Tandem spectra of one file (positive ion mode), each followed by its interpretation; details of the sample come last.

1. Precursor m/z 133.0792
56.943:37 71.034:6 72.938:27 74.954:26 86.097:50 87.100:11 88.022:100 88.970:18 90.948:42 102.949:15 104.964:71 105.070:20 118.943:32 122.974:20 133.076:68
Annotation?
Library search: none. Formula: undetermined. Neutral losses: C2H7N to 88.022. By mass alone: 86.097 C5H12N+. Often a marker: 86.097 (leucine or isoleucine immonium); isomers are possible. It comes off at 4.1 min. Energy setting: 30.

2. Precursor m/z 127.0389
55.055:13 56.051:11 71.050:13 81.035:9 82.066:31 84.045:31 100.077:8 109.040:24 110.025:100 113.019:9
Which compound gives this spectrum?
Ion formula C6H7O3+; adduct and structure open. This scan alone may not settle the call. It comes off at 4.1 min. Energy setting: 30.

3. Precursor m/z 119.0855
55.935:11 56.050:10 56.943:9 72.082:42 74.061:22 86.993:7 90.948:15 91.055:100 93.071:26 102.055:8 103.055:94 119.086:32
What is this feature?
Ion formula probably C9H11+. Estimated probability 0.75. The spectrum may be mixed. It comes off at 4.1 min. Energy setting: 30.
Assigned peaks: 91.055: C7H7+ loss of C2H4; 93.071: C7H9+ loss of C2H2; 103.055: C8H7+ loss of CH4; 119.086: C9H11+ precursor

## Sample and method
Source: Homo sapiens
Mass spectrometer: Agilent 6545 QTOF
Material: breast cancer cells
Strain: MDA-MB-231
Extract: 80% methanol
Genotype: KDM2B knockdown (shKDM2B)
Sample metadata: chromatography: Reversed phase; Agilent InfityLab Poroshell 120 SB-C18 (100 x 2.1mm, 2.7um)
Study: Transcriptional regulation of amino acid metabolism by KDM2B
